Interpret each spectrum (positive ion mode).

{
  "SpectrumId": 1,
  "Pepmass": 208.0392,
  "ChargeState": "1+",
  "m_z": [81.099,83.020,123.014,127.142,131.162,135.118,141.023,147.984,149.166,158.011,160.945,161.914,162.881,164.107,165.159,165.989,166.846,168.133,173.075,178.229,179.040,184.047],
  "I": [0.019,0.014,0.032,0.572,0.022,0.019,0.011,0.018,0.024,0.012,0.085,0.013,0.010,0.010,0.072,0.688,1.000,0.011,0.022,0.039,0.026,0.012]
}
Likely inorganic or metal-containing ion. A better scan would help confirm this. Confidence 0.78. Retention 1474 s.

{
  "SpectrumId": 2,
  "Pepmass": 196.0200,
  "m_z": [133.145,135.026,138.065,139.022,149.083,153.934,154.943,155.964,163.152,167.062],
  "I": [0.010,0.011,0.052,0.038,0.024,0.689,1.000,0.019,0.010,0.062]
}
Likely inorganic or metal-containing ion. Confidence 0.80. Retention 1327 s.

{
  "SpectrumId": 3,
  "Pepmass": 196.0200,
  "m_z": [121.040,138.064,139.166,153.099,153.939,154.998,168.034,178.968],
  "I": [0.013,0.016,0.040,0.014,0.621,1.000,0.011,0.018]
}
Likely inorganic or metal-containing ion. A better scan would help confirm this. Confidence 0.78. Retention 1272 s.

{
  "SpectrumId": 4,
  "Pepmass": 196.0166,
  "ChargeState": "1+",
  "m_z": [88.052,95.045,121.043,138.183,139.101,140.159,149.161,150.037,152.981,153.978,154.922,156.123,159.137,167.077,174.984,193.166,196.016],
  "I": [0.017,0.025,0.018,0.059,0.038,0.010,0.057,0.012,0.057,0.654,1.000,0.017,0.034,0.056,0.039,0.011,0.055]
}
Likely inorganic or metal-containing ion. A better scan would help confirm this. Confidence 0.78. Retention 1447 s.

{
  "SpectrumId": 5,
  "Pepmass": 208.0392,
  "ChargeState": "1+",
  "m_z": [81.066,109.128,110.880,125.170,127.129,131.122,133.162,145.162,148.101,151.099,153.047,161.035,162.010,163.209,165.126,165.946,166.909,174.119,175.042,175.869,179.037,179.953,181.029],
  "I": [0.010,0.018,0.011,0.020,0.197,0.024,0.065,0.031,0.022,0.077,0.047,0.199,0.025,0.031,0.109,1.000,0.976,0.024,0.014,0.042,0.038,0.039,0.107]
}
Likely inorganic or metal-containing ion. A better scan would help confirm this. Confidence 0.77. Retention 1194 s.

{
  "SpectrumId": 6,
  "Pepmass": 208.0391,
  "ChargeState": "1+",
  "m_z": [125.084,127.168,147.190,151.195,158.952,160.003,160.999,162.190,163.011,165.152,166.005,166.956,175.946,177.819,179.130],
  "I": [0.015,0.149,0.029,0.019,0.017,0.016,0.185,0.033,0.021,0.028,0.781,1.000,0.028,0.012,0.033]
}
Likely inorganic or metal-containing ion. A better scan would help confirm this. Confidence 0.75. Retention 1339 s.

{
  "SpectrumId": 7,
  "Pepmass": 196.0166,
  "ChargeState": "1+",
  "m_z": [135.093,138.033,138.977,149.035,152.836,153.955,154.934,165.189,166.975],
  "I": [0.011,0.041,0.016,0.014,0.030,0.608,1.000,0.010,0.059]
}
Likely inorganic or metal-containing ion. A better scan would help confirm this. Confidence 0.78. Retention 1156 s.

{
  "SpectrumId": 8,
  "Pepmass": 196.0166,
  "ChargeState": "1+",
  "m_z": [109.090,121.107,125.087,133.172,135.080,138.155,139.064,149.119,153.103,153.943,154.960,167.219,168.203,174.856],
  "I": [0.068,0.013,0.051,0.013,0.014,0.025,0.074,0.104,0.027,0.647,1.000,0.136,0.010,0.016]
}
Likely inorganic or metal-containing ion. A better scan would help confirm this. Confidence 0.78. Retention 1225 s.

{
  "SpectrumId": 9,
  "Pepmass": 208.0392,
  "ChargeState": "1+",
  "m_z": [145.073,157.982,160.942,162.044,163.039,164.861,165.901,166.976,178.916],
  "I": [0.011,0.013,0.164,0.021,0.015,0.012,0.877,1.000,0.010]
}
Likely inorganic or metal-containing ion. Confidence 0.65. Retention 2082 s.

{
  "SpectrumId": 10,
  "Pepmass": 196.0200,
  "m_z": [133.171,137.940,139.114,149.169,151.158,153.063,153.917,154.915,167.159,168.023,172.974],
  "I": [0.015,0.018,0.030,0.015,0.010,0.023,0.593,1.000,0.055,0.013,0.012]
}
Likely inorganic or metal-containing ion. A better scan would help confirm this. Confidence 0.78. Retention 1137 s.

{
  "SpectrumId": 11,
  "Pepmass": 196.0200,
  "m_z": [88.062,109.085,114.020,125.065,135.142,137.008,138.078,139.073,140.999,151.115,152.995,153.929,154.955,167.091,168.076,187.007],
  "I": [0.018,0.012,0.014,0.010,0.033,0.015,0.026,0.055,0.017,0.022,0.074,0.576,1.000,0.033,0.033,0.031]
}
Likely inorganic or metal-containing ion. A better scan would help confirm this. Confidence 0.64. Retention 1432 s.

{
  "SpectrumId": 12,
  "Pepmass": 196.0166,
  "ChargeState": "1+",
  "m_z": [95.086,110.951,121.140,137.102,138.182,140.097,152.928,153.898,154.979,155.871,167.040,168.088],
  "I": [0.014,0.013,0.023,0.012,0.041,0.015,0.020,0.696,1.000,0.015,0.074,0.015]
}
Likely inorganic or metal-containing ion. Confidence 0.65. Retention 1388 s.

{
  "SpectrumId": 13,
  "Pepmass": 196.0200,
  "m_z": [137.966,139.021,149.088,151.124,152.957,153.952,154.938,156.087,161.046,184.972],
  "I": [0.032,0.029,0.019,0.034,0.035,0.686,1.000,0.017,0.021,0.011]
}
Likely inorganic or metal-containing ion. A better scan would help confirm this. Confidence 0.78. Retention 1383 s.

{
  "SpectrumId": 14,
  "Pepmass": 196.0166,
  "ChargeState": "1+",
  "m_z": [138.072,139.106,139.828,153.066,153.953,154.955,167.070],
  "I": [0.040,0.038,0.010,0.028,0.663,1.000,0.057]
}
Likely inorganic or metal-containing ion. A better scan would help confirm this. Confidence 0.78. Retention 1274 s.

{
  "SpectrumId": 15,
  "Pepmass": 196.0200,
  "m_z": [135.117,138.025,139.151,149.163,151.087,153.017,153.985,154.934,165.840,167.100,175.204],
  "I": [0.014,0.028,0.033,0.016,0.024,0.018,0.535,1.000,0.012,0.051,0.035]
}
Likely inorganic or metal-containing ion. A better scan would help confirm this. Confidence 0.78. Retention 1237 s.

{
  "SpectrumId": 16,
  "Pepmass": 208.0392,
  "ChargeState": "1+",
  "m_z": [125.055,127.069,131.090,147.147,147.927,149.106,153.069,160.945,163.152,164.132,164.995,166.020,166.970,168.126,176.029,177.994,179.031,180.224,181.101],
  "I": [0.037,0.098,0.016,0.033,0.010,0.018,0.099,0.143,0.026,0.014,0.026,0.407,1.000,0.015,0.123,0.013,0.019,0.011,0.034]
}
Likely inorganic or metal-containing ion. A better scan would help confirm this. Confidence 0.78. Retention 1259 s.

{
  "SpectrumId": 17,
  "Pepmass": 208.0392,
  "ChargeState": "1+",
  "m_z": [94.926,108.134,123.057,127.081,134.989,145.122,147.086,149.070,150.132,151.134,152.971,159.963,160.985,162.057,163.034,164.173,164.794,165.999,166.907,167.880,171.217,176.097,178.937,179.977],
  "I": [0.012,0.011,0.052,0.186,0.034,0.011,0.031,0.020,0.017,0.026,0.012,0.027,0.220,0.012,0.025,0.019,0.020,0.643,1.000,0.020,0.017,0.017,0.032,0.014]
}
Likely inorganic or metal-containing ion. A better scan would help confirm this. Confidence 0.76. Retention 1289 s.

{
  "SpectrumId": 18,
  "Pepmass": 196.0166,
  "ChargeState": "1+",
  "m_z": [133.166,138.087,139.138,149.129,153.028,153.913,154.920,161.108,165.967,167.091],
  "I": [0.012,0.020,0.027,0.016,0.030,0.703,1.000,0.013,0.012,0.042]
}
Likely inorganic or metal-containing ion. Confidence 0.80. Retention 1348 s.

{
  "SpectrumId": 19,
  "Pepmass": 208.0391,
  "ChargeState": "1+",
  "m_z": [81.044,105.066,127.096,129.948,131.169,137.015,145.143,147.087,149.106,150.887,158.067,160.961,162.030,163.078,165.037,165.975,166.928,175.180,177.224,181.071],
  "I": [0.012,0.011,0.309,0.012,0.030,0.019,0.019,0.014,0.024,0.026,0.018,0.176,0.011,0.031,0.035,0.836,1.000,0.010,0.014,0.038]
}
Likely inorganic or metal-containing ion. A better scan would help confirm this. Confidence 0.76. Retention 1377 s.

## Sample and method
Organism or sample type: Thalassiosira pseudonana
Mass spectrometer: Thermo Scientific LTQ FT Ultra
Preparation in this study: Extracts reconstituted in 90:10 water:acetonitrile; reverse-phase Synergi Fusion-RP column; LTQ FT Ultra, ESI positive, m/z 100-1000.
Extract: 90:10 water:acetonitrile
Method: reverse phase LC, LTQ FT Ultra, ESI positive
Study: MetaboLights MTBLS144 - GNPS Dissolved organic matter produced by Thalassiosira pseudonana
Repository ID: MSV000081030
